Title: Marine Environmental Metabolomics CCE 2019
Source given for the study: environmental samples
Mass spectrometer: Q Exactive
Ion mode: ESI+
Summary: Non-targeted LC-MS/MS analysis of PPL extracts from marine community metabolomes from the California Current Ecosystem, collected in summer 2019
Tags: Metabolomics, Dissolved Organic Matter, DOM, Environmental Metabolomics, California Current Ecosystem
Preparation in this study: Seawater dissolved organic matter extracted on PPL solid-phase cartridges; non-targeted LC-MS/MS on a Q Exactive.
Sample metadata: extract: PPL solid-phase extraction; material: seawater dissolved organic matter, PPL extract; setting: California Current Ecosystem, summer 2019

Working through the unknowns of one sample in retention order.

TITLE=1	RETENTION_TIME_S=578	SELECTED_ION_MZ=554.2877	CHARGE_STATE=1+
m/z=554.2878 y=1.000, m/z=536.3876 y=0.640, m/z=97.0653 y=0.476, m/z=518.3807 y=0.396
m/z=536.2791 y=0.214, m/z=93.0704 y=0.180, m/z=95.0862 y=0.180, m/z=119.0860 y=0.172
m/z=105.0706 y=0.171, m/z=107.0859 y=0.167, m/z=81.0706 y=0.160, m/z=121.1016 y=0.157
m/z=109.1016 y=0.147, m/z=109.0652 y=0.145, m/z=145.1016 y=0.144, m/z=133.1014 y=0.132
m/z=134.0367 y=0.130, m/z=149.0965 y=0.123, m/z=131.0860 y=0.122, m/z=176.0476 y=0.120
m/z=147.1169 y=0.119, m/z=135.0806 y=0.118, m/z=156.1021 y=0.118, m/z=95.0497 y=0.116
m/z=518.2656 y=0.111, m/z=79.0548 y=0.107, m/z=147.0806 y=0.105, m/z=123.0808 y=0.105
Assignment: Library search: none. No confident formula. Precursor loses H2O to 536.2791. Fragments with one fitting formula: 156.1021 C8H14NO2+, 149.0965 C10H13O+, 147.1169 C11H15+, 135.0806 C9H11O+, 131.0860 C10H11+, 123.0808 C8H11O+, 119.0860 C9H11+, 109.1016 C8H13+, 109.0652 C7H9O+, 107.0859 C8H11+, 105.0706 C8H9+, 97.0653 C6H9O+, 95.0862 C7H11+, 95.0497 C6H7O+, 93.0704 C7H9+, 81.0706 C6H9+, 79.0548 C6H7+.

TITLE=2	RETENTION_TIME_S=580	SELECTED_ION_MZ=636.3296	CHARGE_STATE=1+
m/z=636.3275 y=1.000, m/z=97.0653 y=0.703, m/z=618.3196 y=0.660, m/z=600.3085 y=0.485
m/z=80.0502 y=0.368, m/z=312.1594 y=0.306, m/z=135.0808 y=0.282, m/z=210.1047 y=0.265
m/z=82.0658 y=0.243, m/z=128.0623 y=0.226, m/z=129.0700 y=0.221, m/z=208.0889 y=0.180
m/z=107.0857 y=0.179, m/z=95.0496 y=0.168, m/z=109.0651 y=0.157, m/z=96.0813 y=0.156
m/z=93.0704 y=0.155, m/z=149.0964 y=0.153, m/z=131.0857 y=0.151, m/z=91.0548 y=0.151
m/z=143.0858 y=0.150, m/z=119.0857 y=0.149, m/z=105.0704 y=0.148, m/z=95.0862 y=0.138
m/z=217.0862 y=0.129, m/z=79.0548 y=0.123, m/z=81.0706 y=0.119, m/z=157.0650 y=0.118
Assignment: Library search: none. Formula candidates: C33H51NO9P+ (score 0.86, explains 100%). The first would be C33H50NO9P as [M+H]+. If C33H51NO9P+: assigned ions: 618.3196 C33H49NO8P+, 600.3085 C33H47NO7P+, 312.1594 C19H22NO3+, 217.0862 C13H13O3+, 157.0650 C11H9O+, 149.0964 C10H13O+, 143.0858 C11H11+, 135.0808 C9H11O+, 131.0857 C10H11+, 129.0700 C10H9+, 119.0857 C9H11+, 109.0651 C7H9O+, 107.0857 C8H11+, 105.0704 C8H9+, 97.0653 C6H9O+, 96.0813 C6H10N+, 95.0862 C7H11+, 95.0496 C6H7O+, 93.0704 C7H9+, 91.0548 C7H7+, 82.0658 C5H8N+, 81.0706 C6H9+, 80.0502 C5H6N+, 79.0548 C6H7+.

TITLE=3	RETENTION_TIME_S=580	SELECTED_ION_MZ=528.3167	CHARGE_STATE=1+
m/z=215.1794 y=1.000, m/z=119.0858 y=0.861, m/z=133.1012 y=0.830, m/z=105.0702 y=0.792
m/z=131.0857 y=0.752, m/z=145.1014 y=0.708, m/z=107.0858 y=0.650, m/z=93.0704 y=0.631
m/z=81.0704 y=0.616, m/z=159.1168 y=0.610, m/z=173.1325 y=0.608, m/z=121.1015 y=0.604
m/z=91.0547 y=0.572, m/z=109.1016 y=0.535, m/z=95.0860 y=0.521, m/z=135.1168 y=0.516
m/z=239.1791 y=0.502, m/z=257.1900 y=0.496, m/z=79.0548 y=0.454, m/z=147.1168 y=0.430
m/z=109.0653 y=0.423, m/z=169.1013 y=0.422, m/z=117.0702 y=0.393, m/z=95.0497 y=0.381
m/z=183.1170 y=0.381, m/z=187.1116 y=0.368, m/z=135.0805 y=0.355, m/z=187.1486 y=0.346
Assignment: Best ion formula, uncertain: C27H46NO9+. Estimated probability 0.60.
Peak formulas, by exact mass: 257.1900 C18H25O+ | 215.1794 C16H23+ | 187.1486 C14H19+ | 187.1116 C13H15O+ | 183.1170 C14H15+ | 173.1325 C13H17+ | 169.1013 C13H13+ | 159.1168 C12H15+ | 147.1168 C11H15+ | 135.1168 C10H15+ | 135.0805 C9H11O+ | 131.0857 C10H11+ | 119.0858 C9H11+ | 117.0702 C9H9+ | 109.1016 C8H13+ | 109.0653 C7H9O+ | 107.0858 C8H11+ | 105.0702 C8H9+ | 95.0860 C7H11+ | 95.0497 C6H7O+ | 93.0704 C7H9+ | 91.0547 C7H7+ | 81.0704 C6H9+ | 79.0548 C6H7+

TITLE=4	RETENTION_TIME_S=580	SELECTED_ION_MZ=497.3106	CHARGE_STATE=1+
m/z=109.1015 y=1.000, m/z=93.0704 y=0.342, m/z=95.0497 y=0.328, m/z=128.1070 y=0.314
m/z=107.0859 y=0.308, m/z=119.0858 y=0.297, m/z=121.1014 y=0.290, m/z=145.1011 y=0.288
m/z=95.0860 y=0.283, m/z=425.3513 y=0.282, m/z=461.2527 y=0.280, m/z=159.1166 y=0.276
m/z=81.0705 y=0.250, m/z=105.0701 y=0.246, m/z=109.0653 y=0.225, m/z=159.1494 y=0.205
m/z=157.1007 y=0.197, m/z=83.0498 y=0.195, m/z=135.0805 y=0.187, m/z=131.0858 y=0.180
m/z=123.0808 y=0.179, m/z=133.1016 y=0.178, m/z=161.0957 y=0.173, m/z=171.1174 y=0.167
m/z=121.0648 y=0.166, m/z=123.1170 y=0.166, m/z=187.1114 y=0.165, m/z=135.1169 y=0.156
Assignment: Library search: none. No confident formula. Fragments with one fitting formula: 171.1174 C13H15+, 159.1494 C8H19N2O+, 135.1169 C10H15+, 135.0805 C9H11O+, 131.0858 C10H11+, 128.1070 C7H14NO+, 123.1170 C9H15+, 123.0808 C8H11O+, 121.0648 C8H9O+, 119.0858 C9H11+, 109.1015 C8H13+, 109.0653 C7H9O+, 107.0859 C8H11+, 105.0701 C8H9+, 95.0860 C7H11+, 95.0497 C6H7O+, 93.0704 C7H9+, 83.0498 C5H7O+, 81.0705 C6H9+.

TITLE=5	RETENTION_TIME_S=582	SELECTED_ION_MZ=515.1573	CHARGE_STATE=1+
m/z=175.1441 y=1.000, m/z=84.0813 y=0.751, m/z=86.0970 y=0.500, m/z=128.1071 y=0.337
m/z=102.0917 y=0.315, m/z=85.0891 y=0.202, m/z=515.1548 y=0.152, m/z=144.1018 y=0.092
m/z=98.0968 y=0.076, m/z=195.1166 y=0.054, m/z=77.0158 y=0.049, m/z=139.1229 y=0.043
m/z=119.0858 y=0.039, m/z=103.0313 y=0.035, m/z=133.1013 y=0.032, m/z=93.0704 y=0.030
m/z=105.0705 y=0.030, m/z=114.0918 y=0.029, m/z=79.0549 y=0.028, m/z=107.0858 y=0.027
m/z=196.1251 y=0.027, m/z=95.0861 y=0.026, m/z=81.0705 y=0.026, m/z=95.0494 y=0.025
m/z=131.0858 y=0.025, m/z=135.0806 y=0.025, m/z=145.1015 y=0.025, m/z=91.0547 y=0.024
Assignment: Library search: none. No confident formula. Fragments with one fitting formula: 128.1071 C7H14NO+, 102.0917 C5H12NO+, 98.0968 C6H12N+, 86.0970 C5H12N+, 84.0813 C5H10N+. Possible markers: 86.0970 (leucine or isoleucine immonium), 84.0813 (lysine or pipecolate immonium).

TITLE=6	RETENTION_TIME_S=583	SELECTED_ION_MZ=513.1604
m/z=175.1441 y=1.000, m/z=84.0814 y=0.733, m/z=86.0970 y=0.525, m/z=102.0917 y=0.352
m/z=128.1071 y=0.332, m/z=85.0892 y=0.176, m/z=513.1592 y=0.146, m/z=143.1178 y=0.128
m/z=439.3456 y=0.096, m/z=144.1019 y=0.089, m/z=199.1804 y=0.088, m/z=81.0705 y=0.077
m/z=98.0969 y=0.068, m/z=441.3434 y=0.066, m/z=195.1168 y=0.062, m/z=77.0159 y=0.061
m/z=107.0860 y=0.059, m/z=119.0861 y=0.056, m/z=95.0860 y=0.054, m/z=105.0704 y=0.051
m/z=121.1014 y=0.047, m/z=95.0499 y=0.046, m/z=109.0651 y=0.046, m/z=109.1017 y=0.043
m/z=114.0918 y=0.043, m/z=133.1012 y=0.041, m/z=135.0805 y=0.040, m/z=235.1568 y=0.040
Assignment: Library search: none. No confident formula. Fragments with one fitting formula: 128.1071 C7H14NO+, 119.0861 C9H11+, 107.0860 C8H11+, 105.0704 C8H9+, 102.0917 C5H12NO+, 98.0969 C6H12N+, 95.0860 C7H11+, 86.0970 C5H12N+, 84.0814 C5H10N+, 81.0705 C6H9+. Possible markers: 86.0970 (leucine or isoleucine immonium), 84.0814 (lysine or pipecolate immonium).

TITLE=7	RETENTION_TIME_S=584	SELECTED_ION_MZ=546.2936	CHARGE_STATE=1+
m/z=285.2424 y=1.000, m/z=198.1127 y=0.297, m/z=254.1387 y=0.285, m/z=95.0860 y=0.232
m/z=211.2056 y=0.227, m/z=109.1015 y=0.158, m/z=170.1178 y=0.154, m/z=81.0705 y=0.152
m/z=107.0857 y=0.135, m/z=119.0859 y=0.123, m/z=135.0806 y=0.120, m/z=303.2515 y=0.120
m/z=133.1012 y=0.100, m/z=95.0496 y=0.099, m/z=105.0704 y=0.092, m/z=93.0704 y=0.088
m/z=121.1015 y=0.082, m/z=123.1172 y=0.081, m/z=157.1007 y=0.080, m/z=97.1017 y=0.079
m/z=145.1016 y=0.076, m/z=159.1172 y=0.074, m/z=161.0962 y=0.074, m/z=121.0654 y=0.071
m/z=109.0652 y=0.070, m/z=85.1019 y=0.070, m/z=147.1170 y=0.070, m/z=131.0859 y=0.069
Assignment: Best ion formula, uncertain: C23H48NO11S+. Estimated probability 0.65.
Peak formulas, by exact mass: 285.2424 C17H33O3+ | 254.1387 C13H20NO4+ | 211.2056 C14H27O+ | 198.1127 C10H16NO3+ | 170.1178 C9H16NO2+ | 161.0962 C11H13O+ | 159.1172 C12H15+ | 147.1170 C11H15+ | 135.0806 C9H11O+ | 131.0859 C10H11+ | 123.1172 C9H15+ | 121.0654 C8H9O+ | 119.0859 C9H11+ | 109.1015 C8H13+ | 109.0652 C7H9O+ | 107.0857 C8H11+ | 105.0704 C8H9+ | 97.1017 C7H13+ | 95.0860 C7H11+ | 95.0496 C6H7O+ | 93.0704 C7H9+ | 85.1019 C6H13+ | 81.0705 C6H9+

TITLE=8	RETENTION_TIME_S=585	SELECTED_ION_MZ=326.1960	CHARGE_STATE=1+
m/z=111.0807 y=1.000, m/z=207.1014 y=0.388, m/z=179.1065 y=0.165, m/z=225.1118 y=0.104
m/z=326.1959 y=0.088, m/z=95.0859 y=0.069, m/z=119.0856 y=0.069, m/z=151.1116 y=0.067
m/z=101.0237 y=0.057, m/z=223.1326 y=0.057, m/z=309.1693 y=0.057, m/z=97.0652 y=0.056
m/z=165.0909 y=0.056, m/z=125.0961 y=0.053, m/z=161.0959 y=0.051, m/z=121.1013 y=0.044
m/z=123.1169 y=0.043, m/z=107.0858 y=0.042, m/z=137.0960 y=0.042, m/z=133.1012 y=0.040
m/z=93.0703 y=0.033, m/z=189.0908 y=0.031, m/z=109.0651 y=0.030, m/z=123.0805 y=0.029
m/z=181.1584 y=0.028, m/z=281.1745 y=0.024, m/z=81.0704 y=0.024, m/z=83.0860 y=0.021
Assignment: C17H28NO5+; most likely C17H24O5 as [M+NH4]+. No structure assigned. Estimated probability 0.80.
Peak formulas, by exact mass: 326.1959 C17H28NO5+ precursor | 207.1014 C12H15O3+ (loss of C5H13NO2) | 179.1065 C11H15O2+ (loss of C6H13NO3) | 165.0909 C10H13O2+ (loss of C7H15NO3) | 161.0959 C11H13O+ (loss of C6H15NO4) | 151.1116 C10H15O+ (loss of C7H13NO4) | 137.0960 C9H13O+ (loss of C8H15NO4) | 125.0961 C8H13O+ | 123.1169 C9H15+ | 119.0856 C9H11+ | 111.0807 C7H11O+ | 107.0858 C8H11+ | 101.0237 C4H5O3+ | 97.0652 C6H9O+ | 95.0859 C7H11+

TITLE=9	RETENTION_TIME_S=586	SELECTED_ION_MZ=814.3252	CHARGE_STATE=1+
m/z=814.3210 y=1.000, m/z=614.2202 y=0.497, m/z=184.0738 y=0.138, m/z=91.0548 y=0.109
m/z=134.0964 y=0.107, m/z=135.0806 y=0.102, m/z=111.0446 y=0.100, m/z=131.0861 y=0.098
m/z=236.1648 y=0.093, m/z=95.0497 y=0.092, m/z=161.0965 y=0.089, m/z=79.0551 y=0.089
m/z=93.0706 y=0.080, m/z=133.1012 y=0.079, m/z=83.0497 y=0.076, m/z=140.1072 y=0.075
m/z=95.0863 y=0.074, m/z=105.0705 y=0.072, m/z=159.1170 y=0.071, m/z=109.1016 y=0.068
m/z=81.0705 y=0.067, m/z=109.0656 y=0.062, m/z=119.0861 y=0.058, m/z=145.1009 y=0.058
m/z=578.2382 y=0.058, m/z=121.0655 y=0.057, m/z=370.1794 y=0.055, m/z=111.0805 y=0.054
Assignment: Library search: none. No confident formula. Fragments with one fitting formula: 159.1170 C12H15+, 140.1072 C8H14NO+, 135.0806 C9H11O+, 134.0964 C9H12N+, 131.0861 C10H11+, 121.0655 C8H9O+, 119.0861 C9H11+, 111.0805 C7H11O+, 111.0446 C6H7O2+, 109.1016 C8H13+, 109.0656 C7H9O+, 105.0705 C8H9+, 95.0863 C7H11+, 95.0497 C6H7O+, 93.0706 C7H9+, 91.0548 C7H7+, 83.0497 C5H7O+, 81.0705 C6H9+. Possible markers: 91.0548 (benzyl or tropylium).

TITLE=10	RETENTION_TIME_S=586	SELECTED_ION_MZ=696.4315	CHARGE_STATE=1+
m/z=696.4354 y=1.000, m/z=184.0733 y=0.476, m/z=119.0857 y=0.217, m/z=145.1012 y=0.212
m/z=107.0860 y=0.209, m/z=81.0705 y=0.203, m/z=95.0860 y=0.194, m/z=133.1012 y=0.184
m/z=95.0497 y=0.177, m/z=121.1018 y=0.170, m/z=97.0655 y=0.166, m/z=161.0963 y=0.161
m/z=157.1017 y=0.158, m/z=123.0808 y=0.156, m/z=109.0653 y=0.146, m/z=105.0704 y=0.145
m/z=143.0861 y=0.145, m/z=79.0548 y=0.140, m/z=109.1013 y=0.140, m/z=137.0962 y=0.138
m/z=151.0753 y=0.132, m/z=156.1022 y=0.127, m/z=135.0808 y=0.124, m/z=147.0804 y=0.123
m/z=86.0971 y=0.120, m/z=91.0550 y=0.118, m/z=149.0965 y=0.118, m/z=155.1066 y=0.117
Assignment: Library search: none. Formula candidates: C37H62NO11+ (score 0.74, explains 100%). If C37H62NO11+: main product ions: 161.0963 C11H13O+, 156.1022 C8H14NO2+, 155.1066 C9H15O2+, 151.0753 C9H11O2+, 149.0965 C10H13O+, 147.0804 C10H11O+, 143.0861 C11H11+, 137.0962 C9H13O+, 135.0808 C9H11O+, 123.0808 C8H11O+, 119.0857 C9H11+, 109.1013 C8H13+, 109.0653 C7H9O+, 107.0860 C8H11+, 105.0704 C8H9+, 97.0655 C6H9O+, 95.0860 C7H11+, 95.0497 C6H7O+, 91.0550 C7H7+, 81.0705 C6H9+, 79.0548 C6H7+.

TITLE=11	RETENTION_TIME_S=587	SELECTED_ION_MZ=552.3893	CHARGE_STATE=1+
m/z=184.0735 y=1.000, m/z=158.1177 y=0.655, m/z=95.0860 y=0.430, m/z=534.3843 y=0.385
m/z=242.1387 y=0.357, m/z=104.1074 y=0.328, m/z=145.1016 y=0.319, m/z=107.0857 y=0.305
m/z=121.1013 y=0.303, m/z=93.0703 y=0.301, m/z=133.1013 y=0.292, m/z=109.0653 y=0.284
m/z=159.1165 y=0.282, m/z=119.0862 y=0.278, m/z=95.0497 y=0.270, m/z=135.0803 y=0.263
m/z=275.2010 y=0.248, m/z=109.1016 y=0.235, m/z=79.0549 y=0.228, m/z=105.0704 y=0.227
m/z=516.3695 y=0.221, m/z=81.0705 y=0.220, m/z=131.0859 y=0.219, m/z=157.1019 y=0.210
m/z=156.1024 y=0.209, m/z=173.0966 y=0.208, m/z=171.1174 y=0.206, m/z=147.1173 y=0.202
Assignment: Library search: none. No confident formula. Precursor loses 2 H2O to 516.3695. Fragments with one fitting formula: 171.1174 C13H15+, 158.1177 C8H16NO2+, 156.1024 C8H14NO2+, 147.1173 C11H15+, 131.0859 C10H11+, 119.0862 C9H11+, 109.1016 C8H13+, 109.0653 C7H9O+, 107.0857 C8H11+, 105.0704 C8H9+, 104.1074 C5H14NO+, 95.0860 C7H11+, 95.0497 C6H7O+, 93.0703 C7H9+, 81.0705 C6H9+, 79.0549 C6H7+. Possible markers: 104.1074 (choline).

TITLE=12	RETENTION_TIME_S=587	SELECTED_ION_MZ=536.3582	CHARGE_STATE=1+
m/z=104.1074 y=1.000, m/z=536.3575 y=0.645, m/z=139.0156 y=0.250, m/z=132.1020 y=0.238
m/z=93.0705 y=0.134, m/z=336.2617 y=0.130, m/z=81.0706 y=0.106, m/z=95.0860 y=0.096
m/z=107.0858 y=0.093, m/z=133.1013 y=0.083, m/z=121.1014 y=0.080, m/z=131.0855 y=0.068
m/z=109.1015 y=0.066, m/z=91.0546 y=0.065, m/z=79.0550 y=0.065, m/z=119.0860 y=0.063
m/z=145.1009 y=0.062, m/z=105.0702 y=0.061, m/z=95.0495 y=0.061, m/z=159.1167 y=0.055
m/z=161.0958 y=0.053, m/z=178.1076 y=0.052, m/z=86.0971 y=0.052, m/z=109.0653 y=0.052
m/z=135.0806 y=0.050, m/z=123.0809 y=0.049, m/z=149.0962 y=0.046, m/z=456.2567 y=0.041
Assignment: Likely LDGCC 20:5, CCC=CCC=CCC=CCC=CCC=CCCCC(=O)OCC(O)COC(OCC[N+](C)(C)C)C(=O)[O-] or a close isomer (C30H49NO7, [M+H]+). Estimated probability 0.78.
Peak formulas, by exact mass: 536.3575 C30H50NO7+ precursor | 178.1076 C7H16NO4+ | 161.0958 C11H13O+ | 159.1167 C12H15+ | 149.0962 C10H13O+ | 135.0806 C9H11O+ | 132.1020 C6H14NO2+ | 131.0855 C10H11+ | 123.0809 C8H11O+ | 119.0860 C9H11+ | 109.1015 C8H13+ | 109.0653 C7H9O+ | 107.0858 C8H11+ | 105.0702 C8H9+ | 104.1074 C5H14NO+ | 95.0860 C7H11+ | 95.0495 C6H7O+ | 93.0705 C7H9+ | 91.0546 C7H7+ | 86.0971 C5H12N+ | 81.0706 C6H9+ | 79.0550 C6H7+

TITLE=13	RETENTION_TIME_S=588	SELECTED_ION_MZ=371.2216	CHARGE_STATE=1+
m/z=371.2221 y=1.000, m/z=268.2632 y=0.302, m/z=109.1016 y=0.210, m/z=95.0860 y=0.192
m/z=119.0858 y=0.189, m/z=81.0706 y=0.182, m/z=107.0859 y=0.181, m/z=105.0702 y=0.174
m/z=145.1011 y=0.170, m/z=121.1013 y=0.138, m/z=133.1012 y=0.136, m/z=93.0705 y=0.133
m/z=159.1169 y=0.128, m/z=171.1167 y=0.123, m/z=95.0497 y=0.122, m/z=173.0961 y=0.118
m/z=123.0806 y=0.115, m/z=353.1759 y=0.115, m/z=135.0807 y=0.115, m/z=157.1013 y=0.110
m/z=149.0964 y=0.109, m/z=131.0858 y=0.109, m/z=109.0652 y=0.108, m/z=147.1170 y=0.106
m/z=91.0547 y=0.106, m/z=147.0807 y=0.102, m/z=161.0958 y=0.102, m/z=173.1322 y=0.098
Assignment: The ion is C23H31O4+. Estimated probability 1.00.
Peak formulas, by exact mass: 371.2221 C23H31O4+ precursor | 173.1322 C13H17+ (loss of C10H14O4) | 173.0961 C12H13O+ (loss of C11H18O3) | 171.1167 C13H15+ | 161.0958 C11H13O+ | 159.1169 C12H15+ | 149.0964 C10H13O+ | 147.1170 C11H15+ | 147.0807 C10H11O+ | 135.0807 C9H11O+ | 131.0858 C10H11+ | 123.0806 C8H11O+ | 119.0858 C9H11+ | 109.1016 C8H13+ | 109.0652 C7H9O+ | 107.0859 C8H11+ | 105.0702 C8H9+ | 95.0860 C7H11+ | 95.0497 C6H7O+ | 93.0705 C7H9+ | 91.0547 C7H7+ | 81.0706 C6H9+

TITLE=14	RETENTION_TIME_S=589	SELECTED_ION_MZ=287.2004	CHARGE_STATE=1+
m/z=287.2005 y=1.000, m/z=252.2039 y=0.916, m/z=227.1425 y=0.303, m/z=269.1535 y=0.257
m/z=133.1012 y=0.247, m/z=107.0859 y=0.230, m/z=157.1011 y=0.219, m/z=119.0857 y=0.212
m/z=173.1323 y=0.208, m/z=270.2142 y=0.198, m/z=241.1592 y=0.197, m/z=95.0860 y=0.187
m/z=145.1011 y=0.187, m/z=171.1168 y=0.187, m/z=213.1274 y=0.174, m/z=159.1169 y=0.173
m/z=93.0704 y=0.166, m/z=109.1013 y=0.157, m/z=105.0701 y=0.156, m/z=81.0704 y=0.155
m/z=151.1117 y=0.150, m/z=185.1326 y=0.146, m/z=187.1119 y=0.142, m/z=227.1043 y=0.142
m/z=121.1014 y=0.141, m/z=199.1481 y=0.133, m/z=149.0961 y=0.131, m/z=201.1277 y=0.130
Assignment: The ion is C19H27O2+. Estimated probability 1.00.
Peak formulas, by exact mass: 287.2005 C19H27O2+ precursor | 241.1592 C17H21O+ (loss of C2H6O) | 213.1274 C15H17O+ (loss of C4H10O) | 201.1277 C14H17O+ (loss of C5H10O) | 199.1481 C15H19+ (loss of C4H8O2) | 187.1119 C13H15O+ (loss of C6H12O) | 185.1326 C14H17+ (loss of C5H10O2) | 173.1323 C13H17+ (loss of C6H10O2) | 171.1168 C13H15+ (loss of C6H12O2) | 159.1169 C12H15+ (loss of C7H12O2) | 151.1117 C10H15O+ (loss of C9H12O) | 149.0961 C10H13O+ (loss of C9H14O) | 119.0857 C9H11+ (loss of C10H16O2) | 109.1013 C8H13+ (loss of C11H14O2) | 107.0859 C8H11+ (loss of C11H16O2) | 105.0701 C8H9+ (loss of C11H18O2) | 95.0860 C7H11+ (loss of C12H16O2) | 93.0704 C7H9+ (loss of C12H18O2) | 81.0704 C6H9+

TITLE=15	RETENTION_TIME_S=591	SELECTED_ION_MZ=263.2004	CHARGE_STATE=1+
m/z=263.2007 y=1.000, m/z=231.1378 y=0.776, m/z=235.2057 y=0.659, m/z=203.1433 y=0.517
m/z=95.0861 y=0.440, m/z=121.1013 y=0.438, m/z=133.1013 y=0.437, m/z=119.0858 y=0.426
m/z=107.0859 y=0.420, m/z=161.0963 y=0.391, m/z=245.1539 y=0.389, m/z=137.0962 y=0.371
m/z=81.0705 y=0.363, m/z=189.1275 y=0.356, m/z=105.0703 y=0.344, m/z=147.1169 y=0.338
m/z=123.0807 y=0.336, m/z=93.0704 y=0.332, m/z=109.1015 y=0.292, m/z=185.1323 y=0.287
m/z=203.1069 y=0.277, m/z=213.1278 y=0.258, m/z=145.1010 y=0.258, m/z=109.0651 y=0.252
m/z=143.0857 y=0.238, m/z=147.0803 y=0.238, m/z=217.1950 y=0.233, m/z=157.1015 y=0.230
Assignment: The ion is C17H27O2+. Estimated probability 1.00.
Peak formulas, by exact mass: 263.2007 C17H27O2+ precursor | 235.2057 C16H27O+ (loss of CO) | 217.1950 C16H25+ (loss of CH2O2) | 203.1433 C14H19O+ (loss of C3H8O) | 189.1275 C13H17O+ (loss of C4H10O) | 185.1323 C14H17+ (loss of C3H10O2) | 161.0963 C11H13O+ (loss of C6H14O) | 147.1169 C11H15+ (loss of C6H12O2) | 147.0803 C10H11O+ (loss of C7H16O) | 143.0857 C11H11+ (loss of C6H16O2) | 137.0962 C9H13O+ (loss of C8H14O) | 123.0807 C8H11O+ (loss of C9H16O) | 119.0858 C9H11+ (loss of C8H16O2) | 109.1015 C8H13+ (loss of C9H14O2) | 109.0651 C7H9O+ (loss of C10H18O) | 107.0859 C8H11+ (loss of C9H16O2) | 105.0703 C8H9+ (loss of C9H18O2) | 95.0861 C7H11+ (loss of C10H16O2) | 93.0704 C7H9+ (loss of C10H18O2) | 81.0705 C6H9+ (loss of C11H18O2)

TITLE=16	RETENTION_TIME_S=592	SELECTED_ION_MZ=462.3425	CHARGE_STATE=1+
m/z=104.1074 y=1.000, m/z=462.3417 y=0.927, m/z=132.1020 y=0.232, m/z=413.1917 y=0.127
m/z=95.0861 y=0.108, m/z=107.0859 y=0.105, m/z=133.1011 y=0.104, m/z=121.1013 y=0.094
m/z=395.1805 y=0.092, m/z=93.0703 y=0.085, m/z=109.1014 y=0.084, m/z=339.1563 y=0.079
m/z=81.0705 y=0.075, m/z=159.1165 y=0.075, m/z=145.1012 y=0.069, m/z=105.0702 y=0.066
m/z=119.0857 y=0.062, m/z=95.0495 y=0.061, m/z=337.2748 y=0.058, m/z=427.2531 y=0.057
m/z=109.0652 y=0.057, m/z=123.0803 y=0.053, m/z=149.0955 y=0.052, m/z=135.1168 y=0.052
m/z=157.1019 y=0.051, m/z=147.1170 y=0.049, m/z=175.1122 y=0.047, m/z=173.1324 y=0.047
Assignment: [M+H]+ of C24H47NO7; a weak lead is LDGCC 14:0, CCCCCCCCCCCCCC(=O)OCC(O)COC(OCC[N+](C)(C)C)C(=O)[O-] or something close to it. Estimated probability 0.63.
Peak formulas, by exact mass: 462.3417 C24H48NO7+ precursor | 337.2748 C21H37O3+ (loss of C3H11NO4) | 175.1122 C12H15O+ | 173.1324 C13H17+ | 159.1165 C12H15+ | 147.1170 C11H15+ | 135.1168 C10H15+ | 132.1020 C6H14NO2+ | 123.0803 C8H11O+ | 119.0857 C9H11+ | 109.1014 C8H13+ | 109.0652 C7H9O+ | 107.0859 C8H11+ | 105.0702 C8H9+ | 104.1074 C5H14NO+ | 95.0861 C7H11+ | 95.0495 C6H7O+ | 93.0703 C7H9+ | 81.0705 C6H9+
Structure candidates for C24H47NO7 [M+H]+, most likely first: LDGCC 14:0, CCCCCCCCCCCCCC(=O)OCC(O)COC(OCC[N+](C)(C)C)C(=O)[O-] (42%) | something else (58%)

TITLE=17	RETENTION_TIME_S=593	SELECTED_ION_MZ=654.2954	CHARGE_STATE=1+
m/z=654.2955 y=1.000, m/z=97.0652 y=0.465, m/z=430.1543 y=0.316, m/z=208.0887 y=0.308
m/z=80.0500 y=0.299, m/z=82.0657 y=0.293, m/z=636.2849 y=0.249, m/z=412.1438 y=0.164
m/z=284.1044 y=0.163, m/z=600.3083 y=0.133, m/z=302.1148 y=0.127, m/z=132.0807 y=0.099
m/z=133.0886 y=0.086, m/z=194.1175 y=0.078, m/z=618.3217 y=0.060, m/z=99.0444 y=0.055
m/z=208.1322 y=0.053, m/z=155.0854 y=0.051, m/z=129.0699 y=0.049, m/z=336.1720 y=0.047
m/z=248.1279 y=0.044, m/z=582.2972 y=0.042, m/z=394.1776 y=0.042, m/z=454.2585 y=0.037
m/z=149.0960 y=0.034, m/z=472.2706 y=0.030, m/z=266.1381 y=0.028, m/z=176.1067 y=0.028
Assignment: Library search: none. No confident formula. Precursor loses HCl to 618.3217. Fragments with one fitting formula: 132.0807 C9H10N+, 129.0699 C10H9+, 99.0444 C5H7O2+, 97.0652 C6H9O+, 82.0657 C5H8N+, 80.0500 C5H6N+.

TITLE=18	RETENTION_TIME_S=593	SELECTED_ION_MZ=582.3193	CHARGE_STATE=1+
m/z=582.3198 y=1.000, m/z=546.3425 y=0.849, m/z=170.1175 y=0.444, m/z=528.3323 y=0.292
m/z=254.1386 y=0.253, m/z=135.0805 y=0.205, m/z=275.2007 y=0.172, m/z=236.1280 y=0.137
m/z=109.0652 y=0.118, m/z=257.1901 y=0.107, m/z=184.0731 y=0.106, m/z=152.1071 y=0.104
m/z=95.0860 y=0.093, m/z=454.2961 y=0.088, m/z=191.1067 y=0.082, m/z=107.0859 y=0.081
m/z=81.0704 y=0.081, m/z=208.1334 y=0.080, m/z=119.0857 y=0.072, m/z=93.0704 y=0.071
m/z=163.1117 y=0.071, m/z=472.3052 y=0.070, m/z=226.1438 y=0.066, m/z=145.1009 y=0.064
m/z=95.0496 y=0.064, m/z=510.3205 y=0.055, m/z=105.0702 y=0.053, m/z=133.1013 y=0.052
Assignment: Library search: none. No confident formula. Fragments with one fitting formula: 152.1071 C9H14NO+, 135.0805 C9H11O+, 119.0857 C9H11+, 109.0652 C7H9O+, 107.0859 C8H11+, 105.0702 C8H9+, 95.0860 C7H11+, 95.0496 C6H7O+, 93.0704 C7H9+, 81.0704 C6H9+.

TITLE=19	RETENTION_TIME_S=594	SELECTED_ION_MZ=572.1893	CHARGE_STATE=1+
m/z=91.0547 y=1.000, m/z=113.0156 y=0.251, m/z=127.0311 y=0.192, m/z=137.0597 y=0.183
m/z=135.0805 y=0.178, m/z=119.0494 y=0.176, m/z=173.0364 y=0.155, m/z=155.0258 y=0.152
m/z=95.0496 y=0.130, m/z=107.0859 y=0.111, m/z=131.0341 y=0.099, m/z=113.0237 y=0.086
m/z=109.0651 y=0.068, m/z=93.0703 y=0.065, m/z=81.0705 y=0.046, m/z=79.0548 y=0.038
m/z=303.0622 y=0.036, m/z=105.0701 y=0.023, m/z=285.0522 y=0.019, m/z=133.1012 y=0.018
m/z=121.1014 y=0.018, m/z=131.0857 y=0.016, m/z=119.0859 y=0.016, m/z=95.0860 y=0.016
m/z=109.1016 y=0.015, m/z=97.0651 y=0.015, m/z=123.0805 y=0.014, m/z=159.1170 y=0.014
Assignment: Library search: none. Formula candidates: C25H35NO12P+ (score 0.26, explains 97%). Fragments with one fitting formula: 135.0805 C9H11O+, 131.0341 C5H7O4+, 113.0237 C5H5O3+, 109.0651 C7H9O+, 107.0859 C8H11+, 95.0496 C6H7O+, 93.0703 C7H9+, 91.0547 C7H7+. Possible markers: 91.0547 (benzyl or tropylium).
